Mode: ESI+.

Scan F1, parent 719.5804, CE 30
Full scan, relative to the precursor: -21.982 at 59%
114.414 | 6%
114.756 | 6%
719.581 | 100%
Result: Ion formula C42H80NaO7+; adduct and structure open. This ion alone may not settle the call. Retention 18.3 min.

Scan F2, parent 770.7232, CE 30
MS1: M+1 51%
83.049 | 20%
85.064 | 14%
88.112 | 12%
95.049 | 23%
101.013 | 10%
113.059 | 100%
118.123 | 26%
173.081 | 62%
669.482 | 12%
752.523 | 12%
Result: Small ions: 173.081 C8H13O4+, 118.123 C6H16NO+, 113.059 C6H9O2+, 95.049 C6H7O+, 88.112 C5H14N+, 85.064 C5H9O+, 83.049 C5H7O+. Retention 18.3 min.

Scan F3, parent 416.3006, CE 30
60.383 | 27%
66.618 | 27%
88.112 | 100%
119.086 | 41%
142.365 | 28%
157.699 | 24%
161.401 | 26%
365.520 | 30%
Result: Ion formula probably C22H42NO6+. A better scan would help confirm this. Some main peaks are unassigned, so the spectrum may be mixed. The spectrum may be mixed. Retention 18.3 min.

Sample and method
Organism or sample type: Caenorhabditis elegans
MS platform: Thermo Orbitrap ID-X Tribrid
Time: day 1 adult
Genotype: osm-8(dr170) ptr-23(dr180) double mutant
Method: positive mode lipidomics, C18
Medium: NGM plates with OP50, 51 mM NaCl
Material: whole worms (day 1 adults)
This injection: sample source: C.Elegans tissue
Data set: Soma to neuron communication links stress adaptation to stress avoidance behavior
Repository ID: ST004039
